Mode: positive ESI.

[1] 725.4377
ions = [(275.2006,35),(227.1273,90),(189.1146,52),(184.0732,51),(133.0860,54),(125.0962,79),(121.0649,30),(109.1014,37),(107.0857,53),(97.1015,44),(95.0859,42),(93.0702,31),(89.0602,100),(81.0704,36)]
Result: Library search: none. No confident formula. By mass alone: 133.0860 C6H13O3+, 121.0649 C8H9O+, 109.1014 C8H13+, 107.0857 C8H11+, 97.1015 C7H13+, 95.0859 C7H11+, 93.0702 C7H9+, 89.0602 C4H9O2+, 81.0704 C6H9+. Commonly read as 133.0860 (polyethylene glycol unit), 89.0602 (polyethylene glycol unit), though other structures fit. Elutes at 5.2 min.

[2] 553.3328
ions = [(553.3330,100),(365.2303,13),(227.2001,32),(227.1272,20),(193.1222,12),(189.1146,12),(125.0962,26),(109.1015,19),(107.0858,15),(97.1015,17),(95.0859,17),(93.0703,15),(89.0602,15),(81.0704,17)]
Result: Best ion formula, uncertain: C28H50NaO9+. Elutes at 5.4 min.
Annotated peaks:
  81.0704 C6H9+
  89.0602 C4H9O2+
  93.0703 C7H9+
  95.0859 C7H11+
  97.1015 C7H13+
  107.0858 C8H11+
  109.1015 C8H13+
  193.1222 C12H17O2+
  227.1272 C12H19O4+
  227.2001 C14H27O2+
  365.2303 C19H34NaO5+
  553.3330 precursor

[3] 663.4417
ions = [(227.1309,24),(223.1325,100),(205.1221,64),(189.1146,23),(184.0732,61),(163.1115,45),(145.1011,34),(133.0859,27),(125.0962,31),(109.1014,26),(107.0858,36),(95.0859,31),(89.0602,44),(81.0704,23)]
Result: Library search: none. No confident formula. By mass alone: 145.1011 C11H13+, 133.0859 C6H13O3+, 109.1014 C8H13+, 107.0858 C8H11+, 95.0859 C7H11+, 89.0602 C4H9O2+, 81.0704 C6H9+. Commonly read as 133.0859 (polyethylene glycol unit), 89.0602 (polyethylene glycol unit), though other structures fit. Elutes at 5.3 min.

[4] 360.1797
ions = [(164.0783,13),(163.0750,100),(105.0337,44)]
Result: [M+NH4]+ of C20H22O5; best candidate, uncertain: Di(propylene glycol) dibenzoate, CC(COCC(C)OC(=O)c1ccccc1)OC(=O)c1ccccc1. Class: Benzene and substituted derivatives. Elutes at 5.3 min.
Annotated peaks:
  105.0337 C7H5O+
  163.0750 C10H11O2+
Structure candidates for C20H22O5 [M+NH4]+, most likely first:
  0.53 Di(propylene glycol) dibenzoate, CC(COCC(C)OC(=O)c1ccccc1)OC(=O)c1ccccc1
  0.14 2-(2-benzoyloxypropoxy)propyl benzoate, CC(COC(=O)c1ccccc1)OCC(C)OC(=O)c1ccccc1
  0.06 2-(1-benzoyloxypropan-2-yloxy)propyl benzoate, CC(COC(=O)c1ccccc1)OC(C)COC(=O)c1ccccc1
  0.04 3-(3-benzoyloxypropoxy)propyl benzoate, O=C(OCCCOCCCOC(=O)c1ccccc1)c1ccccc1
  0.23 none of these

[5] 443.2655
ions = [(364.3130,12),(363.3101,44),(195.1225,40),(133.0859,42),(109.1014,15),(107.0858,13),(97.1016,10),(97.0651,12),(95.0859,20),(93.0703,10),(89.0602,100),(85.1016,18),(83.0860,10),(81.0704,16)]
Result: Best ion formula, uncertain: C20H43O8S+. Elutes at 5.4 min.
Annotated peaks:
  81.0704 C6H9+
  83.0860 C6H11+
  85.1016 C6H13+
  89.0602 C4H9O2+
  93.0703 C7H9+
  95.0859 C7H11+
  97.0651 C6H9O+
  97.1016 C7H13+
  107.0858 C8H11+
  109.1014 C8H13+
  133.0859 C6H13O3+
  195.1225 C8H19O5+
  363.3101 C20H43O5+ loss of SO3
Structure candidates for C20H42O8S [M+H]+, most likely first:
  0.38 CCCCCCCCCCCCOCCOCCOCCOCCOS(=O)(=O)O
  0.62 none of these

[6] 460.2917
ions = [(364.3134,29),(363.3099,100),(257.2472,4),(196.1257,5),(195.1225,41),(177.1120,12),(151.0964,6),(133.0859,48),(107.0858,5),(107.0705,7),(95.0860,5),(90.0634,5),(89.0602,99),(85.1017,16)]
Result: [M+NH4]+ of C20H42O8S; a weak lead is CCCCCCCCCCCCOCCOCCOCCOCCOS(=O)(=O)O or something close to it. A better scan would help confirm this. Elutes at 5.4 min.
Annotated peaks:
  85.1017 C6H13+
  89.0602 C4H9O2+
  95.0860 C7H11+
  107.0705 C4H11O3+
  107.0858 C8H11+
  133.0859 C6H13O3+
  151.0964 C6H15O4+
  177.1120 C8H17O4+
  195.1225 C8H19O5+
  257.2472 C16H33O2+
  363.3099 C20H43O5+ loss of H3NO3S
Structure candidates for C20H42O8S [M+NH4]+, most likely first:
  0.56 CCCCCCCCCCCCOCCOCCOCCOCCOS(=O)(=O)O
  0.44 none of these

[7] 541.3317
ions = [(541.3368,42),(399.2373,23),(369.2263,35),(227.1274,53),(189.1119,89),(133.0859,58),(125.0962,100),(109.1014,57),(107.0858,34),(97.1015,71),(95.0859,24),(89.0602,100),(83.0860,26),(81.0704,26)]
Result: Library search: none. Candidate ion formulas, none certain: C24H49N2O11+ 0.46; C27H50NaO9+ 0.12. By mass alone: 133.0859 C6H13O3+, 109.1014 C8H13+, 107.0858 C8H11+, 97.1015 C7H13+, 95.0859 C7H11+, 89.0602 C4H9O2+, 83.0860 C6H11+, 81.0704 C6H9+. Commonly read as 133.0859 (polyethylene glycol unit), 89.0602 (polyethylene glycol unit), though other structures fit. Elutes at 5.4 min.

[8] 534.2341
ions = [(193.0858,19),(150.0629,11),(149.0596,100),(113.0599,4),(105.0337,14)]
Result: Best ion formula, uncertain: C27H36NO10+. Elutes at 5.2 min.
Annotated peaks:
  105.0337 C7H5O+
  113.0599 C6H9O2+
  149.0596 C9H9O2+
  193.0858 C11H13O3+
Structure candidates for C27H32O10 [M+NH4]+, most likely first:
  0.14 O=C(CCCC(=O)OCCOCCOC(=O)c1ccccc1)OCCOCCOC(=O)c1ccccc1 (in silico)
  0.86 none of these

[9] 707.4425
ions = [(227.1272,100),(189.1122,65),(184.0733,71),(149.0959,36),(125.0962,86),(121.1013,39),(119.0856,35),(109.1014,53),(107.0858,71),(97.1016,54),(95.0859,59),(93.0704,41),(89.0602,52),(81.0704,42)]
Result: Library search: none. No confident formula. By mass alone: 119.0856 C9H11+, 109.1014 C8H13+, 107.0858 C8H11+, 97.1016 C7H13+, 95.0859 C7H11+, 93.0704 C7H9+, 89.0602 C4H9O2+, 81.0704 C6H9+. Commonly read as 89.0602 (polyethylene glycol unit), though other structures fit. Elutes at 5.2 min.

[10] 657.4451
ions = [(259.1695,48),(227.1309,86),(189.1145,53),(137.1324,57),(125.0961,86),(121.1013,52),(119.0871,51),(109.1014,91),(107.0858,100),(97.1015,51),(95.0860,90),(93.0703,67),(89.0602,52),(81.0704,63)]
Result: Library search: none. No confident formula. By mass alone: 137.1324 C10H17+, 109.1014 C8H13+, 107.0858 C8H11+, 97.1015 C7H13+, 95.0860 C7H11+, 93.0703 C7H9+, 89.0602 C4H9O2+, 81.0704 C6H9+. Commonly read as 89.0602 (polyethylene glycol unit), though other structures fit. Elutes at 5.2 min.

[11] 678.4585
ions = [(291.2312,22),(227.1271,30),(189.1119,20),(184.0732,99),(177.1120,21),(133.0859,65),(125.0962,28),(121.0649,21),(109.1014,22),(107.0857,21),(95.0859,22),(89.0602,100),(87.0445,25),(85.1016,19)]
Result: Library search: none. Candidate ion formulas, none certain: C38H64NO9+ 0.32. By mass alone: 133.0859 C6H13O3+, 121.0649 C8H9O+, 109.1014 C8H13+, 107.0857 C8H11+, 95.0859 C7H11+, 89.0602 C4H9O2+, 87.0445 C4H7O2+, 85.1016 C6H13+. Commonly read as 133.0859 (polyethylene glycol unit), 89.0602 (polyethylene glycol unit), though other structures fit. Elutes at 5.4 min.

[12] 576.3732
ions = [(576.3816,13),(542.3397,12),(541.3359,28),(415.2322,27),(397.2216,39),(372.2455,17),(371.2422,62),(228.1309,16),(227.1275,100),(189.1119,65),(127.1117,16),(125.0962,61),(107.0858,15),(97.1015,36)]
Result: Best ion formula, uncertain: C29H54NO10+. Elutes at 5.4 min.
Annotated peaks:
  97.1015 C7H13+
  107.0858 C8H11+
  127.1117 C8H15O+
  189.1119 C9H17O4+
  227.1275 C12H19O4+
  371.2422 C20H35O6+
  415.2322 C21H35O8+
  541.3359 C29H49O9+ loss of H2O + NH3

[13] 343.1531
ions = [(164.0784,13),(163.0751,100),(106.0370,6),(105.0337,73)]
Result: Likely Di(propylene glycol) dibenzoate, CC(COCC(C)OC(=O)c1ccccc1)OC(=O)c1ccccc1 or a close isomer (C20H22O5, [M+H]+). Class: Benzene and substituted derivatives. Elutes at 5.3 min.
Annotated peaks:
  105.0337 C7H5O+
  163.0751 C10H11O2+
Structure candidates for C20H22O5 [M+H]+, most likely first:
  0.31 Di(propylene glycol) dibenzoate, CC(COCC(C)OC(=O)c1ccccc1)OC(=O)c1ccccc1
  0.11 2-(2-benzoyloxypropoxy)propyl benzoate, CC(COC(=O)c1ccccc1)OCC(C)OC(=O)c1ccccc1
  0.10 3-(3-benzoyloxypropoxy)propyl benzoate, O=C(OCCCOCCCOC(=O)c1ccccc1)c1ccccc1
  0.09 2-(1-benzoyloxypropan-2-yloxy)propyl benzoate, CC(COC(=O)c1ccccc1)OC(C)COC(=O)c1ccccc1
  0.39 none of these

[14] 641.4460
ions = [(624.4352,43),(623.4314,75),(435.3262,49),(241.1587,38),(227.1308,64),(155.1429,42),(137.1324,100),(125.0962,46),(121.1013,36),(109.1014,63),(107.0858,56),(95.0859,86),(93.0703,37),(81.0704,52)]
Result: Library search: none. No confident formula. By mass alone: 137.1324 C10H17+, 109.1014 C8H13+, 107.0858 C8H11+, 95.0859 C7H11+, 93.0703 C7H9+, 81.0704 C6H9+. Elutes at 5.2 min.

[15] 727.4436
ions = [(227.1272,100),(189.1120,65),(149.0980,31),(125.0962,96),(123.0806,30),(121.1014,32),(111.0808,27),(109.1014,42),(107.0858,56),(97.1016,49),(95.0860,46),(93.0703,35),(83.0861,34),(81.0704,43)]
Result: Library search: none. No confident formula. By mass alone: 111.0808 C7H11O+, 109.1014 C8H13+, 107.0858 C8H11+, 97.1016 C7H13+, 95.0860 C7H11+, 93.0703 C7H9+, 83.0861 C6H11+, 81.0704 C6H9+. Elutes at 5.2 min.

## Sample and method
Source given for the study: drinking fountain
MS platform: Q Exactive
Preparation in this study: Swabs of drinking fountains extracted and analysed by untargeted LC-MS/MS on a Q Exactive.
Setting: public drinking fountain
Material: drinking fountain swab
Project: Wide MS Course Human Habitat Group 5
Tags: Metabolomics, Meta-metabolimcs
Accession: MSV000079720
